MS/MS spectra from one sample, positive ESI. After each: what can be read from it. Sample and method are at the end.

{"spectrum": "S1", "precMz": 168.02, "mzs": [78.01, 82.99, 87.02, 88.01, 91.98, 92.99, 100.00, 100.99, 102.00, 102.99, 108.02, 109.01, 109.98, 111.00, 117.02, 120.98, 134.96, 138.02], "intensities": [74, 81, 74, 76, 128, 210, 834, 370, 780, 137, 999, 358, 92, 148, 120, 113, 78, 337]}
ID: Probably not a sample metabolite as such: magnesium adduct ion, MgC5H8N2OS+. It comes off at 1.5 min.

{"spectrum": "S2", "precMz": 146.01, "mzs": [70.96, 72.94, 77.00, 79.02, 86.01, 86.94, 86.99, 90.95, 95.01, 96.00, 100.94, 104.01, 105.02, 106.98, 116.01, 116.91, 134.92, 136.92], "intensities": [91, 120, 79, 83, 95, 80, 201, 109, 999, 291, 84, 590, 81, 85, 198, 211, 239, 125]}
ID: Likely inorganic or metal-containing ion. This scan alone may not settle the call. It comes off at 1.5 min.

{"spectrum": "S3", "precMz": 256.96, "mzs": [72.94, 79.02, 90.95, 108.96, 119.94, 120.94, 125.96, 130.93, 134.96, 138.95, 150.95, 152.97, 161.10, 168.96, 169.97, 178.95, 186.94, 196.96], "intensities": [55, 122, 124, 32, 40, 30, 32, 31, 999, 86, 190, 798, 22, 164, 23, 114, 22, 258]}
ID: Likely inorganic or metal-containing ion. It comes off at 1.6 min.

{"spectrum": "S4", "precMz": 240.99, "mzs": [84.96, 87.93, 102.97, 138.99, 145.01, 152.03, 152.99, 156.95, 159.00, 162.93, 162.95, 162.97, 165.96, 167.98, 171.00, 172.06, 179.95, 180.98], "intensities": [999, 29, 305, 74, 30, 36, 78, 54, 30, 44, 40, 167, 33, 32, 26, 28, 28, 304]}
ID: Likely inorganic or metal-containing ion. It comes off at 1.9 min.

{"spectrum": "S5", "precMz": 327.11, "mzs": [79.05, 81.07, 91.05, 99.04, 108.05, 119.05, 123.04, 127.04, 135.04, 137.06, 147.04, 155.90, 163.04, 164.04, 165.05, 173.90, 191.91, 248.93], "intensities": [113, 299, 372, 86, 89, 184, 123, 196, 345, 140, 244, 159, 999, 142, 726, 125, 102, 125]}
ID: Best ion formula, uncertain: C15H19O8+. It comes off at 2.1 min.

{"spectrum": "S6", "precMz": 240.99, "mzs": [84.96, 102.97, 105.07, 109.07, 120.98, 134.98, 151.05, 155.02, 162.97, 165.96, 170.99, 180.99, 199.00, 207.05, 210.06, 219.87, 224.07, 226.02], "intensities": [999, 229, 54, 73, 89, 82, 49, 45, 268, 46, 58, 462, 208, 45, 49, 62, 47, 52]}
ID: Likely inorganic or metal-containing ion. This scan alone may not settle the call. It comes off at 2.4 min.

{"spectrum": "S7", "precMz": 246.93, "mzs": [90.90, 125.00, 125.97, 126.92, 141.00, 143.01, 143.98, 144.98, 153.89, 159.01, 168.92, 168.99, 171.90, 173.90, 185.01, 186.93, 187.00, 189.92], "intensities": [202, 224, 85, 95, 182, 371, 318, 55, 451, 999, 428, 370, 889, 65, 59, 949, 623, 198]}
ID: Likely inorganic or metal-containing ion. This scan alone may not settle the call. It comes off at 2.5 min.

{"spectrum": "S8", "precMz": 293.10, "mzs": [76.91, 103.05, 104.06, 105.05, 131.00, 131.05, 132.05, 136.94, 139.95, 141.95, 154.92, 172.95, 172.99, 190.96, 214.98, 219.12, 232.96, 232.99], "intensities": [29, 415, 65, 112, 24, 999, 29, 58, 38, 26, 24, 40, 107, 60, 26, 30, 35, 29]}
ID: Likely formula C15H16O6 ([M+H]+, ion C15H17O6+). It comes off at 2.5 min.

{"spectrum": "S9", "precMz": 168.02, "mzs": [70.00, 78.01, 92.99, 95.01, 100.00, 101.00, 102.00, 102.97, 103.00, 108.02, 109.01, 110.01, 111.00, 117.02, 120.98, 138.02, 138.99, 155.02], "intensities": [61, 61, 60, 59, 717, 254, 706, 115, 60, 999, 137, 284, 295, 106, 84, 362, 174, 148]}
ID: Probably not a sample metabolite as such: magnesium adduct ion, MgC5H8N2OS+. It comes off at 2.5 min.

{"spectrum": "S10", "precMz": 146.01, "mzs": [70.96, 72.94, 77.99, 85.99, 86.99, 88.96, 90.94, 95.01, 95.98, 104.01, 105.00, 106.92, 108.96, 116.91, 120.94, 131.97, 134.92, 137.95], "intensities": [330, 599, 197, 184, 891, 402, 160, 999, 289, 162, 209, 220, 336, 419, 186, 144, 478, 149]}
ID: Likely inorganic or metal-containing ion. This scan alone may not settle the call. It comes off at 2.8 min.

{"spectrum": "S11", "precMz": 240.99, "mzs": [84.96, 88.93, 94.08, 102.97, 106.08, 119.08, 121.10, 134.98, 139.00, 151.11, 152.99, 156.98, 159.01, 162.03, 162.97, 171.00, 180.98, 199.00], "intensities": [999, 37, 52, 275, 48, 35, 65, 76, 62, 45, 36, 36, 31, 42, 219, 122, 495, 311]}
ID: Likely inorganic or metal-containing ion. It comes off at 2.9 min.

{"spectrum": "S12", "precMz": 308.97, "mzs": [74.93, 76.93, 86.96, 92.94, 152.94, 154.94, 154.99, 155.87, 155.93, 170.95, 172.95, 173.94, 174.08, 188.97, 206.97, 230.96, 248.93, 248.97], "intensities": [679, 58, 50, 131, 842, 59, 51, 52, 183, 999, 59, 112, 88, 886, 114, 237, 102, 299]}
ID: Likely inorganic or metal-containing ion. It comes off at 3.0 min.

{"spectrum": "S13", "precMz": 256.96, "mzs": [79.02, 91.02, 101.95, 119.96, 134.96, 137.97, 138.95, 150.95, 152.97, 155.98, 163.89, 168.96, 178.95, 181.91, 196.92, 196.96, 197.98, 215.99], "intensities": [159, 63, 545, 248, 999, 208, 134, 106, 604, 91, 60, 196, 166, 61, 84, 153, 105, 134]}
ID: Likely inorganic or metal-containing ion. This scan alone may not settle the call. It comes off at 3.1 min.

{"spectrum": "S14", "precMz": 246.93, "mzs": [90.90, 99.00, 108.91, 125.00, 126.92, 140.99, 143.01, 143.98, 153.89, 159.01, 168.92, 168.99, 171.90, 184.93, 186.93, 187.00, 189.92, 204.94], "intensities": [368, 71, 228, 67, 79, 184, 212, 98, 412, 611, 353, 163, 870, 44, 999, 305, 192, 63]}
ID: Likely inorganic or metal-containing ion. This scan alone may not settle the call. It comes off at 3.4 min.

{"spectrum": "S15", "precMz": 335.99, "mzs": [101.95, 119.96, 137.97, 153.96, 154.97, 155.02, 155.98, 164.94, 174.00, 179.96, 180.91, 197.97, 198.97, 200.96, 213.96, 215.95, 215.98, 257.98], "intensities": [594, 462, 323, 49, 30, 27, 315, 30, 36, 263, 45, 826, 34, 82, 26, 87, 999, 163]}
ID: Likely inorganic or metal-containing ion. It comes off at 3.4 min.

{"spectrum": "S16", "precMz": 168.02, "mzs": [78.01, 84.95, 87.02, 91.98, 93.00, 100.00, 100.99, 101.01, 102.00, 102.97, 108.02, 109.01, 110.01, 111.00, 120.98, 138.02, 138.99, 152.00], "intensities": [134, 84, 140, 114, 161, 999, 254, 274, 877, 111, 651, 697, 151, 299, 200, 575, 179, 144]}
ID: Probably not a sample metabolite as such: magnesium adduct ion, MgC5H8N2OS+. It comes off at 3.5 min.

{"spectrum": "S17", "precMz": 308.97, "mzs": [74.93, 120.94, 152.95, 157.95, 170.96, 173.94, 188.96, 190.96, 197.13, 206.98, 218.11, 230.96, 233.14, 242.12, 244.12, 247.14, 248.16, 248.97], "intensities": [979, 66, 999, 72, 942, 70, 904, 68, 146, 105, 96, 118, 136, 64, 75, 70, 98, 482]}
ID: Likely inorganic or metal-containing ion. It comes off at 3.5 min.

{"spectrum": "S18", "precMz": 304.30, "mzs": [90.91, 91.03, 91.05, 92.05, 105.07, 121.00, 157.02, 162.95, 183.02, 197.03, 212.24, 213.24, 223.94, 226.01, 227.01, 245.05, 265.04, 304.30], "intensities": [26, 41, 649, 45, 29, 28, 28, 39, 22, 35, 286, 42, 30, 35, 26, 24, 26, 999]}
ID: The ion is C21H38N+. This scan alone may not settle the call. It comes off at 3.7 min.

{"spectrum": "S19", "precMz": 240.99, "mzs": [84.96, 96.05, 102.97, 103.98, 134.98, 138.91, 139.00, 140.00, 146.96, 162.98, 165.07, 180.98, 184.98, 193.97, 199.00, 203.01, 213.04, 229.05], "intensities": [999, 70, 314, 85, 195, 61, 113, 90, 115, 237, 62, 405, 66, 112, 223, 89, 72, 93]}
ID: Likely inorganic or metal-containing ion. This scan alone may not settle the call. It comes off at 3.8 min.

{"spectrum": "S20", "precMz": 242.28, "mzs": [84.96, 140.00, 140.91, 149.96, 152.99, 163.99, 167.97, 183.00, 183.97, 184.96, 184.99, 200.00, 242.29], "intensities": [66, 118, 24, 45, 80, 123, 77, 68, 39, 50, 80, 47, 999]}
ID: Best ion formula, uncertain: C16H36N+. This scan alone may not settle the call. It comes off at 3.8 min.

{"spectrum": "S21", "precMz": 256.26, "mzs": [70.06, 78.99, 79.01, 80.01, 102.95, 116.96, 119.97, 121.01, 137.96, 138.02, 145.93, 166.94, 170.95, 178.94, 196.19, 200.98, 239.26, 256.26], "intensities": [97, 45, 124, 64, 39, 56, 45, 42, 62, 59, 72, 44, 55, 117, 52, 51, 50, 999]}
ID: Best ion formula, uncertain: C16H34NO+. This scan alone may not settle the call. It comes off at 5.0 min.

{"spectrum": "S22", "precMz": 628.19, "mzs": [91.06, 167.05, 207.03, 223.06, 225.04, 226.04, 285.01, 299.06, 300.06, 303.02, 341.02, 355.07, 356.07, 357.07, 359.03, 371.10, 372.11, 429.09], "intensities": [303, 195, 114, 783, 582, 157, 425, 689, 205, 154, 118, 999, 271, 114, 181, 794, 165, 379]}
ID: Likely siloxane background ion. It comes off at 5.1 min.

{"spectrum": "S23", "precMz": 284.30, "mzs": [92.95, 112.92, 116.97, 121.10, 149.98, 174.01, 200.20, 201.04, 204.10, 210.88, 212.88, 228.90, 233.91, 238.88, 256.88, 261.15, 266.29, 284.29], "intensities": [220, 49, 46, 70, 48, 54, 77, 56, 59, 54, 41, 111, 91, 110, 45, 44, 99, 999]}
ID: Best ion formula, uncertain: C18H38NO+. This scan alone may not settle the call. It comes off at 5.3 min.

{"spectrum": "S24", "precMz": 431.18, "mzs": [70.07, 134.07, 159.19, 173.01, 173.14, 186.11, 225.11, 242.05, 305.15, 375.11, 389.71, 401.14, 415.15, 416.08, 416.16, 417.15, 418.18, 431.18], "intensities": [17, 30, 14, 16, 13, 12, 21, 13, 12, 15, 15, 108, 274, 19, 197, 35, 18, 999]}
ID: [M+H]+ of C26H26N2O2S; best candidate, uncertain: CC(C)(C)c1ccc2oc(-c3ccc(-c4nc5cc(C(C)(C)C)ccc5o4)s3)nc2c1. It comes off at 5.3 min.
Structure candidates for C26H26N2O2S [M+H]+, most likely first: CC(C)(C)c1ccc2oc(-c3ccc(-c4nc5cc(C(C)(C)C)ccc5o4)s3)nc2c1 0.55; CC1(C)CCN2CCC(C)(C)c3c2c1cc1cc(-c2nc4ccccc4s2)c(=O)oc31 0.05; other 0.40

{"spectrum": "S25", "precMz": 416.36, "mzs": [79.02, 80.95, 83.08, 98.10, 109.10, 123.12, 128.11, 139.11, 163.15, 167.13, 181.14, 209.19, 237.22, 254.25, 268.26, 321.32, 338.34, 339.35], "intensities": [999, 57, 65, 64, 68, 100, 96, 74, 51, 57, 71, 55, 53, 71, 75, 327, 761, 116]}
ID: Best ion formula, uncertain: C27H46NO2+. This scan alone may not settle the call. It comes off at 5.3 min.

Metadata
Acquired on: Maxis II HD Bruker q-TOF
Run type: standard
Dataset: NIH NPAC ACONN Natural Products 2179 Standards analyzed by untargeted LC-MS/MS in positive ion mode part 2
